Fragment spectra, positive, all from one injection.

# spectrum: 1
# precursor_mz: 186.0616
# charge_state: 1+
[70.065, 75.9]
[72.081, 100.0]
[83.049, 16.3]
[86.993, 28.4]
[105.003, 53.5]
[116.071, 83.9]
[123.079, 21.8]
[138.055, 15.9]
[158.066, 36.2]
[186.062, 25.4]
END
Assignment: Losses from the precursor: CO to 158.066. Low-mass fragments fit 116.071 C5H10NO2+. RT = 19 s

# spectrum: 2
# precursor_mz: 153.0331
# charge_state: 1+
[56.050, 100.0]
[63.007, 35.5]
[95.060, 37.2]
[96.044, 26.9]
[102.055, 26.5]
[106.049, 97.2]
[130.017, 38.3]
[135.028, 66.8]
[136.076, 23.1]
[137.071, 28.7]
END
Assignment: Low-mass fragments fit 56.050 C3H6N+. RT = 19 s

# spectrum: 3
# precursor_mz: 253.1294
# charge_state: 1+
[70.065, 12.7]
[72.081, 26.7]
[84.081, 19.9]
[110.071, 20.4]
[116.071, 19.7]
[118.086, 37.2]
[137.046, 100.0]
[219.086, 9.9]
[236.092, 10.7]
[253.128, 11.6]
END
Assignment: Ion formula probably C11H17N4O3+. (p = 0.57). RT = 20 s.
Peak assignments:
  m/z 70.065 C4H8N+
  m/z 72.081 C4H10N+
  m/z 84.081 C5H10N+
  m/z 110.071 C5H8N3+
  m/z 116.071 C5H10NO2+
  m/z 118.086 C5H12NO2+
  m/z 137.046 C5H5N4O+
  m/z 253.128 C11H17N4O3+ (precursor)
Ranked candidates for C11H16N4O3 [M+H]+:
  0.22 Histidylproline, NC(Cc1c[nH]cn1)C(=O)N1CCCC1C(=O)O
  0.78 none of these

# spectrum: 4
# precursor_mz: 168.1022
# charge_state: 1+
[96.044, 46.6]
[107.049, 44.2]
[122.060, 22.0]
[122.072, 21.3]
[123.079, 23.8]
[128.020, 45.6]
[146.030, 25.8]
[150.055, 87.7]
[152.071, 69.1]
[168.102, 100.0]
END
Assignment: Ion formula probably C9H14NO2+. RT = 22 s

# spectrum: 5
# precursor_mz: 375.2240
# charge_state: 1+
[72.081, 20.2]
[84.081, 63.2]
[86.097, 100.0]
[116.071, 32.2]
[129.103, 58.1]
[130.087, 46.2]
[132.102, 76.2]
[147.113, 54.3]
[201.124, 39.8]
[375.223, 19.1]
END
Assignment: Tentatively aspartylisoleucyllysine, CCC(C)C(NC(=O)C(N)CC(=O)O)C(=O)NC(CCCCN)C(=O)O or a related isomer (C16H30N4O6, [M+H]+). Class: Polypeptides. (p = 0.52). RT = 22 s.
Peak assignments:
  m/z 72.081 C4H10N+
  m/z 84.081 C5H10N+
  m/z 86.097 C5H12N+
  m/z 116.071 C5H10NO2+
  m/z 129.103 C6H13N2O+
  m/z 130.087 C6H12NO2+
  m/z 132.102 C6H14NO2+
  m/z 147.113 C6H15N2O2+
  m/z 201.124 C9H17N2O3+
  m/z 375.223 C16H31N4O6+ (precursor)
Ranked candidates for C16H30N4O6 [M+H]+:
  0.43 aspartylisoleucyllysine, CCC(C)C(NC(=O)C(N)CC(=O)O)C(=O)NC(CCCCN)C(=O)O
  0.57 none of these

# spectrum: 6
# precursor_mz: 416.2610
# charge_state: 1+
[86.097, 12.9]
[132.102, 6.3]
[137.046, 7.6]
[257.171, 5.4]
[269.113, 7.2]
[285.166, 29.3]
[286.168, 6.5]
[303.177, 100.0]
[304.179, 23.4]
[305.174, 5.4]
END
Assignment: Low-mass fragments fit 137.046 C5H5N4O+, 132.102 C6H14NO2+, 86.097 C5H12N+. RT = 23 s

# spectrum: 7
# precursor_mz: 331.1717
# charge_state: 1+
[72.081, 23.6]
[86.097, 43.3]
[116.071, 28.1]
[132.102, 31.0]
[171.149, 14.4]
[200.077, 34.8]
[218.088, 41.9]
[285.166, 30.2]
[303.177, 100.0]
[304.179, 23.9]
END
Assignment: Losses from the precursor: CO to 303.177, CH2O2 to 285.166. Low-mass fragments fit 132.102 C6H14NO2+, 116.071 C5H10NO2+, 86.097 C5H12N+, 72.081 C4H10N+. RT = 23 s

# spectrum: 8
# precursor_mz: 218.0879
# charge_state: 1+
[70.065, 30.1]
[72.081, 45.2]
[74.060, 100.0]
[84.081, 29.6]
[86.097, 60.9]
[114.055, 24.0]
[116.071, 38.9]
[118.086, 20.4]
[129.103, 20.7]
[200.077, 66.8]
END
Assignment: Losses from the precursor: H2O to 200.077. RT = 24 s

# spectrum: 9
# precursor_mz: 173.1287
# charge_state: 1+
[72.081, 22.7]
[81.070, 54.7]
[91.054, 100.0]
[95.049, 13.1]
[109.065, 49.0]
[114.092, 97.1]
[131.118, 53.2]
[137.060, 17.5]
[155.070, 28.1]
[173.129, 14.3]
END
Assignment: Likely N-(4-acetamidobutyl)acetamide, CC(=O)NCCCCNC(C)=O (C8H16N2O2, [M+H]+). (p = 0.76). RT = 30 s.
Peak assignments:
  m/z 72.081 C4H10N+
  m/z 81.070 C6H9+ (loss of C2H8N2O2)
  m/z 91.054 C7H7+ (loss of CH10N2O2)
  m/z 95.049 C6H7O+ (loss of C2H10N2O)
  m/z 109.065 C7H9O+ (loss of CH8N2O)
  m/z 114.092 C6H12NO+ (*CCCCNC(C)=O)
  m/z 131.118 C6H15N2O+ (loss of C2H2O)
  m/z 173.129 C8H17N2O2+ (precursor)
Ranked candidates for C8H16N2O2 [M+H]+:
  0.76 N-(4-acetamidobutyl)acetamide, CC(=O)NCCCCNC(C)=O
  0.24 none of these

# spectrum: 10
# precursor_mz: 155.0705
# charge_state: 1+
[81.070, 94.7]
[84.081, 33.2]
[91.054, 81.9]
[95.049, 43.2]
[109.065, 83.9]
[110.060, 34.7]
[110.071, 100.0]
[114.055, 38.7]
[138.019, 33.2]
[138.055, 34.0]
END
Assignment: Losses from the precursor: CH2O2 to 109.065, C2H4O2 to 95.049, CH2O2 + H2O to 91.054, C2H2O3 to 81.070. Low-mass fragments fit 114.055 C5H8NO2+, 110.071 C5H8N3+, 110.060 C6H8NO+, 109.065 C7H9O+, 95.049 C6H7O+, 91.054 C7H7+, 81.070 C6H9+. RT = 30 s

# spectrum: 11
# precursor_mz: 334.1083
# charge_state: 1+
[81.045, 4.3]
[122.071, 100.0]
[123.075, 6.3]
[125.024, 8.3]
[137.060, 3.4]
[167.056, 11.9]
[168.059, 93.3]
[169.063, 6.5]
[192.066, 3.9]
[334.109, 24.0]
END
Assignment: Low-mass fragments fit 167.056 C6H7N4O2+, 125.024 C6H5O3+, 122.071 C6H8N3+. Formula candidates: C13H16N7O2S+ 0.09. RT = 38 s

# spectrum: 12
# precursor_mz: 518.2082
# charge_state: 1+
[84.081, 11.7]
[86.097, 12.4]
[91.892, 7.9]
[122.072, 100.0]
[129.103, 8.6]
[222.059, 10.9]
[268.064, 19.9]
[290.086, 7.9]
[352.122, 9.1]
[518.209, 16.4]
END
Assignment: Low-mass fragments fit 129.103 C6H13N2O+, 122.072 C6H8N3+, 86.097 C5H12N+, 84.081 C5H10N+. RT = 43 s

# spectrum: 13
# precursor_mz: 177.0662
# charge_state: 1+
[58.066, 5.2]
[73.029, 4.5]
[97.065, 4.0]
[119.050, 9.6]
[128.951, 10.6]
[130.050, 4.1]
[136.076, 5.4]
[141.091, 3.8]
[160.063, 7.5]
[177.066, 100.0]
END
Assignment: Low-mass fragments fit 141.091 C8H13O2+, 97.065 C6H9O+, 73.029 C3H5O2+. RT = 57 s

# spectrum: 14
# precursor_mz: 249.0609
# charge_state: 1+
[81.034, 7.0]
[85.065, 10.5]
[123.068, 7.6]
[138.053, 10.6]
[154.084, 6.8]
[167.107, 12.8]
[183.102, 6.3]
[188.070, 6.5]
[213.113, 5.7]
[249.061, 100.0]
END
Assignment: Low-mass fragments fit 85.065 C5H9O+, 81.034 C5H5O+. RT = 69 s

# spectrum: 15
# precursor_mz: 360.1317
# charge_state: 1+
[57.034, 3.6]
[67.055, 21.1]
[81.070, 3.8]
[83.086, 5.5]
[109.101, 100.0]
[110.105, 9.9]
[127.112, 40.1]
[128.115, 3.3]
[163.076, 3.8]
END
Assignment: Ion C12H26NO9S+, likely [M+NH4]+ of C12H22O9S; structure open. This ion alone may not settle the call. (p = 0.73). RT = 75 s.
Peak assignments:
  m/z 67.055 C5H7+
  m/z 83.086 C6H11+
  m/z 109.101 C8H13+
  m/z 127.112 C8H15O+

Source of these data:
Sample origin: Homo sapiens
MS platform: Q Exactive
Study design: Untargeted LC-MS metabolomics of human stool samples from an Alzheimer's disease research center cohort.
Material: stool
Data set: U19 Stanford ADRC Samples
Tags: metabolomics, stool samples
MassIVE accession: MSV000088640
